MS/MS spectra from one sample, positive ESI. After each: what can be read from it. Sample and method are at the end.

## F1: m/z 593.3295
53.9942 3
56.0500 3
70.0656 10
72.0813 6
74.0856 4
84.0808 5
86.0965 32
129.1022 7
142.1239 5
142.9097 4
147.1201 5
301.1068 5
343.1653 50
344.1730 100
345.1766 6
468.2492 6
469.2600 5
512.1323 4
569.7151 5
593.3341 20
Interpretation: C33H45N4O6+; most likely C33H44N4O6 as [M+H]+. No structure assigned. Class: Tetrapyrroles and derivatives. Retention 252 s.
Chance of each structure for C33H44N4O6 [M+H]+: CCC1=C(C)C(Cc2[nH]c(C=C3N=C(CC4NC(=O)C(C)C4CC)C(C)=C3CCC(=O)O)c(CCC(=O)O)c2C)NC1=O (in silico) (16%); none of these (84%)
Peak assignments: 70.0656 C4H8N+; 72.0813 C4H10N+; 84.0808 C5H10N+; 86.0965 C5H12N+; 129.1022 C6H13N2O+; 301.1068 C17H17O5+; 343.1653 C19H23N2O4+; 344.1730 C19H24N2O4+•; 468.2492 C26H34N3O5+; 469.2600 C28H37O6+; 593.3341 C33H45N4O6+ (precursor)

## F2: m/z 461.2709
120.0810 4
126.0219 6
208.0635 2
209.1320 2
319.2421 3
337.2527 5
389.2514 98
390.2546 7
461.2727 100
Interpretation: C21H42NaO9+; most likely C21H42O9 as [M+Na]+. No structure assigned. This scan alone may not settle the call. Retention 253 s.
Chance of each structure for C21H42O9 [M+Na]+: CCCCCCOCCOCCOCCOCCOCCOCCOCCC(=O)O (31%); CC(O)COC(C)COC(C)COC(C)COC(C)COC(C)COCCC(=O)O (14%); none of these (55%)
Peak assignments: 389.2514 C18H38NaO7+ loss of C3H4O2; 461.2727 C21H42NaO9+ (precursor)

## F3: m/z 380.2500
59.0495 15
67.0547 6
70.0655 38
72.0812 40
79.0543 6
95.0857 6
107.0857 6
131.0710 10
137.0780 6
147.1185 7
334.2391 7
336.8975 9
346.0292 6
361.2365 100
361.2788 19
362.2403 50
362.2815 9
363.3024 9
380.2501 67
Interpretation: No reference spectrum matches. No formula scored well. Losses from the precursor: H2O to 362.2403. Fragments with one fitting formula: 131.0710 C6H11O3+, 107.0857 C8H11+, 95.0857 C7H11+, 79.0543 C6H7+, 72.0812 C4H10N+, 70.0655 C4H8N+, 67.0547 C5H7+, 59.0495 C3H7O+. Often a marker: 70.0655 (proline immonium); isomers are possible. Retention 253 s.

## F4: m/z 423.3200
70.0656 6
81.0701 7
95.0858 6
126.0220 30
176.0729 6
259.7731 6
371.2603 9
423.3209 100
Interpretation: Composition C22H44N2NaO4+; not identified further. Another ion of the same compound would help confirm this. Retention 255 s.

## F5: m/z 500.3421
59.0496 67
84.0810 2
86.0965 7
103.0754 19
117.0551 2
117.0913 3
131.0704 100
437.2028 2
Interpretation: C23H50NO10+; most likely C23H46O10 as [M+NH4]+. No structure assigned. This scan alone may not settle the call. Retention 255 s.
Peak assignments: 59.0496 C3H7O+; 103.0754 C5H11O2+; 131.0704 C6H11O3+

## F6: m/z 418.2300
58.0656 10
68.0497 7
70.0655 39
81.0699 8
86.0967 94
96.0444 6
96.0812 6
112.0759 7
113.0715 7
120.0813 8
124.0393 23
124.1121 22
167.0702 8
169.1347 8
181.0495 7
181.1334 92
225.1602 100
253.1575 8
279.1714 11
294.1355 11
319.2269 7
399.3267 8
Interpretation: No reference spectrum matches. No formula scored well. Fragments with one fitting formula: 169.1347 C9H17N2O+, 124.1121 C8H14N+, 120.0813 C8H10N+, 113.0715 C5H9N2O+, 112.0759 C6H10NO+, 96.0812 C6H10N+, 86.0967 C5H12N+, 81.0699 C6H9+, 70.0655 C4H8N+, 68.0497 C4H6N+, 58.0656 C3H8N+. Often a marker: 86.0967 (leucine or isoleucine immonium), 70.0655 (proline immonium); isomers are possible. Retention 256 s.

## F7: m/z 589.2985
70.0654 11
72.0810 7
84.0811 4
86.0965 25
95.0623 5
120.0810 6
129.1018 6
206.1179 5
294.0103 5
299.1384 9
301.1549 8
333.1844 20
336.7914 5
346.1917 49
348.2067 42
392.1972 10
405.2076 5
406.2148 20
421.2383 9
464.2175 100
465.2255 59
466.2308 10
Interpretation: Best ion formula, uncertain: C33H41N4O6+. Retention 256 s.
Chance of each structure for C33H40N4O6 [M+H]+: CC=C1C(=CC2=NC(=Cc3[nH]c(CC4NC(=O)C(CC)=C4C)c(C)c3CCC(=O)O)C(CCC(=O)O)=C2C)NC(=O)C1C (in silico) (11%); none of these (89%)
Peak assignments: 70.0654 C4H8N+; 72.0810 C4H10N+; 84.0811 C5H10N+; 86.0965 C5H12N+; 120.0810 C8H10N+; 129.1018 C6H13N2O+; 206.1179 C12H16NO2+; 299.1384 C17H19N2O3+; 301.1549 C17H21N2O3+; 333.1844 C23H25O2+; 346.1917 C22H24N3O+; 348.2067 C22H26N3O+; 392.1972 C23H26N3O3+; 405.2076 C26H29O4+; 464.2175 C26H30N3O5+; 465.2255 C28H33O6+

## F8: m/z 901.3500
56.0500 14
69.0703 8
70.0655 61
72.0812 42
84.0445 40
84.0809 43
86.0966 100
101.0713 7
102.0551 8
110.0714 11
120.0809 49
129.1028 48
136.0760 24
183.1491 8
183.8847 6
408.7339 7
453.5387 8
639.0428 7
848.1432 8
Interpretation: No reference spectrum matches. No formula scored well. Fragments with one fitting formula: 136.0760 C8H10NO+, 129.1028 C6H13N2O+, 120.0809 C8H10N+, 102.0551 C4H8NO2+, 101.0713 C4H9N2O+, 86.0966 C5H12N+, 84.0809 C5H10N+, 84.0445 C4H6NO+, 72.0812 C4H10N+, 70.0655 C4H8N+, 69.0703 C5H9+, 56.0500 C3H6N+. Often a marker: 136.0760 (tyrosine immonium), 120.0809 (phenylalanine immonium), 86.0966 (leucine or isoleucine immonium); isomers are possible. Retention 256 s.

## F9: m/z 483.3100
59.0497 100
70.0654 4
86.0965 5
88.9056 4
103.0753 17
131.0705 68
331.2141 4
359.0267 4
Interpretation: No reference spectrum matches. No formula scored well. Fragments with one fitting formula: 131.0705 C6H11O3+, 86.0965 C5H12N+, 59.0497 C3H7O+. Retention 257 s.

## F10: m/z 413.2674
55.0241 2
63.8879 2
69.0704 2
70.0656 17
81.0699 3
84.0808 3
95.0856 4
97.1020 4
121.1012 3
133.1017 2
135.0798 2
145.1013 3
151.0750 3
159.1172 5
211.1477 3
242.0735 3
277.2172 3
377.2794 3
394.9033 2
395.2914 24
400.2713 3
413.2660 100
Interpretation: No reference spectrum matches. No formula scored well. Fragments with one fitting formula: 159.1172 C12H15+, 145.1013 C11H13+, 133.1017 C10H13+, 121.1012 C9H13+, 97.1020 C7H13+, 95.0856 C7H11+, 84.0808 C5H10N+, 81.0699 C6H9+, 70.0656 C4H8N+, 69.0704 C5H9+. Often a marker: 70.0656 (proline immonium); isomers are possible. Retention 257 s.

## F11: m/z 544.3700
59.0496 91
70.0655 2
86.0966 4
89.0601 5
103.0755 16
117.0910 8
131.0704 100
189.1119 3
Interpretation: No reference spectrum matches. No formula scored well. Fragments with one fitting formula: 89.0601 C4H9O2+, 59.0496 C3H7O+. Retention 259 s.

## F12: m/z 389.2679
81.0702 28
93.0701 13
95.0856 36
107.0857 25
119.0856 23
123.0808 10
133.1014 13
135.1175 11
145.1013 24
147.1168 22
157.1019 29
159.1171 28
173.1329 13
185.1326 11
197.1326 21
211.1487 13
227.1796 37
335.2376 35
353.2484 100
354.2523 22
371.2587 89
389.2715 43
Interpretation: Likely CC(CCC(=O)O)C1CCC2C3C(O)C(O)C4CC(O)CCC4(C)C3CC(O)C12C or a close isomer (C24H40O6, [M+H-2H2O]+). Retention 259 s.
Chance of each structure: 3beta,7alpha,12alpha-Trihydroxychol-5-en-24-oic Acid, CC(CCC(=O)O)C1CCC2C3C(O)C=C4CC(O)CCC4(C)C3CC(O)C12C as [M+H-H2O]+ (11%); CC(CCC(=O)O)C1CCC2C3C(O)C(O)C4CC(O)CCC4(C)C3CC(O)C12C as [M+H-2H2O]+ (5%); CC(CCC(=O)O)C1CCC2C3C(=O)C(O)C4CC(O)CCC4(C)C3CCC12C as [M+H-H2O]+ (4%); none of these (80%)
Peak assignments: 81.0702 C6H9+; 93.0701 C7H9+; 95.0856 C7H11+; 107.0857 C8H11+; 119.0856 C9H11+; 123.0808 C8H11O+; 133.1014 C10H13+; 135.1175 C10H15+; 145.1013 C11H13+; 147.1168 C11H15+; 157.1019 C12H13+; 159.1171 C12H15+; 173.1329 C13H17+; 185.1326 C14H17+; 197.1326 C15H17+; 211.1487 C16H19+; 227.1796 C17H23+; 335.2376 C24H31O+ loss of 3 H2O; 353.2484 C24H33O2+ loss of 2 H2O; 371.2587 C24H35O3+ loss of H2O; 389.2715 C24H37O4+ (precursor)

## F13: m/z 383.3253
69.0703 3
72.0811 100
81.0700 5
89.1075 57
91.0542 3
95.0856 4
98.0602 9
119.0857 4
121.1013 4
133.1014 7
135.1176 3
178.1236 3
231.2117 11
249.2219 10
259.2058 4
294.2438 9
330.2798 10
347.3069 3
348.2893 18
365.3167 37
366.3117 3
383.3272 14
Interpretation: A weak lead: FA 18:2;O2 amide of putrescine, C22H42N2O3, [M+H]+. Retention 260 s.
Peak assignments: 72.0811 C4H10N+; 81.0700 C6H9+; 89.1075 C4H13N2+; 95.0856 C7H11+; 98.0602 C5H8NO+; 119.0857 C9H11+; 121.1013 C9H13+; 133.1014 C10H13+; 249.2219 C17H29O+; 294.2438 C18H32NO2+ loss of C4H11NO; 330.2798 C22H36NO+ loss of 2 H2O + NH3; 348.2893 C22H38NO2+ loss of H2O + NH3; 365.3167 C22H41N2O2+ loss of H2O; 383.3272 C22H43N2O3+ (precursor)

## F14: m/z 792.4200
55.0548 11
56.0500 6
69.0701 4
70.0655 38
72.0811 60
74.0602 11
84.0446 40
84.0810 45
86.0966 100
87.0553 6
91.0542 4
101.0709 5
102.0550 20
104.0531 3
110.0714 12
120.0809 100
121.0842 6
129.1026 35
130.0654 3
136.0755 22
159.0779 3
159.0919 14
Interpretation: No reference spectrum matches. No formula scored well. Fragments with one fitting formula: 159.0919 C10H11N2+, 129.1026 C6H13N2O+, 120.0809 C8H10N+, 102.0550 C4H8NO2+, 101.0709 C4H9N2O+, 87.0553 C3H7N2O+, 86.0966 C5H12N+, 84.0810 C5H10N+, 84.0446 C4H6NO+, 74.0602 C3H8NO+, 72.0811 C4H10N+, 70.0655 C4H8N+, 56.0500 C3H6N+, 55.0548 C4H7+. Often a marker: 120.0809 (phenylalanine immonium), 86.0966 (leucine or isoleucine immonium), 84.0810 (lysine or pipecolate immonium); isomers are possible. Retention 261 s.

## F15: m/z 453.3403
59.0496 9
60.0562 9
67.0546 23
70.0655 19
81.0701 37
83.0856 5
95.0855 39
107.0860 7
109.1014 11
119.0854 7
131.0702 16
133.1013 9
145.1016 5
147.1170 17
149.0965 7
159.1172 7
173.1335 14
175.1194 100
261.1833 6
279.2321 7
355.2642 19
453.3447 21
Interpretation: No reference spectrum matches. No formula scored well. Fragments with one fitting formula: 173.1335 C13H17+, 159.1172 C12H15+, 149.0965 C10H13O+, 147.1170 C11H15+, 145.1016 C11H13+, 133.1013 C10H13+, 119.0854 C9H11+, 109.1014 C8H13+, 107.0860 C8H11+, 95.0855 C7H11+, 83.0856 C6H11+, 81.0701 C6H9+, 70.0655 C4H8N+, 67.0546 C5H7+, 59.0496 C3H7O+. Often a marker: 70.0655 (proline immonium); isomers are possible. Retention 261 s.

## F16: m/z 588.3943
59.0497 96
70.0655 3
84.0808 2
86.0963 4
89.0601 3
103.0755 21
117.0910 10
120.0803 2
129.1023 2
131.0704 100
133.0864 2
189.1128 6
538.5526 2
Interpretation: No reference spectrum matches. Candidate ion formulas, none certain: C27H58NO12+ (84% of fragment height). Fragments with one fitting formula: 59.0497 C3H7O+. Retention 262 s.

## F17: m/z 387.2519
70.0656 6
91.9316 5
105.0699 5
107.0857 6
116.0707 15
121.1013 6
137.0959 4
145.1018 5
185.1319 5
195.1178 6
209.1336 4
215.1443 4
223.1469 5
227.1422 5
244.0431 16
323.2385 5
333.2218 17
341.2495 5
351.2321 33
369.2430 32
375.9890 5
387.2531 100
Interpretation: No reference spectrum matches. No formula scored well. Losses from the precursor: H2O to 369.2430, 2 H2O to 351.2321, 3 H2O to 333.2218. Fragments with one fitting formula: 145.1018 C11H13+, 121.1013 C9H13+, 116.0707 C5H10NO2+, 107.0857 C8H11+, 105.0699 C8H9+, 70.0656 C4H8N+. Often a marker: 70.0656 (proline immonium); isomers are possible. Retention 263 s.

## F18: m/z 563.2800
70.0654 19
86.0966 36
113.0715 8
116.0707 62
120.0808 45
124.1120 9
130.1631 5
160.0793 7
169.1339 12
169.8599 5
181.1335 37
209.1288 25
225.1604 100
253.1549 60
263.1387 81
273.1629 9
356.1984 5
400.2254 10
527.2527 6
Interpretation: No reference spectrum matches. Candidate ion formulas, none certain: C25H43N2O12+ (90% of fragment height). Fragments with one fitting formula: 124.1120 C8H14N+, 120.0808 C8H10N+, 116.0707 C5H10NO2+, 113.0715 C5H9N2O+, 86.0966 C5H12N+, 70.0654 C4H8N+. Often a marker: 120.0808 (phenylalanine immonium), 86.0966 (leucine or isoleucine immonium), 70.0654 (proline immonium); isomers are possible. Retention 264 s.

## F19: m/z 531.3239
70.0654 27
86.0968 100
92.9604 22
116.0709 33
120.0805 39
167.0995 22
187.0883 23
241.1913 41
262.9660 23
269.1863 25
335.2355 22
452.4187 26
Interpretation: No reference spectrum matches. No formula scored well. Fragments with one fitting formula: 120.0805 C8H10N+, 116.0709 C5H10NO2+, 86.0968 C5H12N+, 70.0654 C4H8N+. Often a marker: 120.0805 (phenylalanine immonium), 86.0968 (leucine or isoleucine immonium), 70.0654 (proline immonium); isomers are possible. Retention 264 s.

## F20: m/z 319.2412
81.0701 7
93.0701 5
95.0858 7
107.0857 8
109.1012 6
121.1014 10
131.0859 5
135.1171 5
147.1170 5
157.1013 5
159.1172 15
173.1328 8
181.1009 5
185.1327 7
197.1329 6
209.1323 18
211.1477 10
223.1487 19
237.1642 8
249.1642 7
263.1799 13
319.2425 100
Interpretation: Best ion formula, uncertain: C24H31+. This scan alone may not settle the call. Retention 264 s.
Peak assignments: 81.0701 C6H9+; 93.0701 C7H9+; 95.0858 C7H11+; 107.0857 C8H11+; 109.1012 C8H13+; 121.1014 C9H13+; 131.0859 C10H11+; 135.1171 C10H15+; 147.1170 C11H15+; 157.1013 C12H13+; 159.1172 C12H15+; 173.1328 C13H17+; 181.1009 C14H13+; 185.1327 C14H17+; 197.1329 C15H17+; 209.1323 C16H17+; 211.1477 C16H19+; 223.1487 C17H19+ loss of C7H12; 237.1642 C18H21+ loss of C6H10; 249.1642 C19H21+ loss of C5H10; 263.1799 C20H23+ loss of C4H8; 319.2425 C24H31+ (precursor)

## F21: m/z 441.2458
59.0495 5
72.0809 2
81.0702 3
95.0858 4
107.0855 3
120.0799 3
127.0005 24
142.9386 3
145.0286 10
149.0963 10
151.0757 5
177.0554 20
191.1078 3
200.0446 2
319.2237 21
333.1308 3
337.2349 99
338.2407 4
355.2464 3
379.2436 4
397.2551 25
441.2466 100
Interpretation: C21H38NaO8+; most likely C21H38O8 as [M+Na]+. No structure assigned. Retention 266 s.
Peak assignments: 59.0495 C3H7O+; 95.0858 C7H11+; 127.0005 C3H4NaO4+; 145.0286 C9H5O2+; 149.0963 C10H13O+; 151.0757 C9H11O2+; 177.0554 C10H9O3+; 319.2237 C18H32NaO3+; 337.2349 C18H34NaO4+; 397.2551 C20H38NaO6+ loss of CO2; 441.2466 C21H38NaO8+ (precursor)

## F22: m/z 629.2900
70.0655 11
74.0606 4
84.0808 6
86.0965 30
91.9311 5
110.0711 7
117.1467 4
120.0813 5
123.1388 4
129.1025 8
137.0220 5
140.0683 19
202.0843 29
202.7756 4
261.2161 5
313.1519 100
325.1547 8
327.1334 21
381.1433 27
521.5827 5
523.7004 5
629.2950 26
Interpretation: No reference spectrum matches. No formula scored well. Fragments with one fitting formula: 129.1025 C6H13N2O+, 110.0711 C5H8N3+, 86.0965 C5H12N+, 84.0808 C5H10N+, 70.0655 C4H8N+. Often a marker: 86.0965 (leucine or isoleucine immonium); isomers are possible. Retention 266 s.

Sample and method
Sample origin: Mus musculus
Instrument: Q Exactive
Method: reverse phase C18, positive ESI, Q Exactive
Extract: methanol-water (1:1)
Material: caecum
Study: ABX 3D Mouse Plates 1-16
Keywords: 3DMouse
Accession: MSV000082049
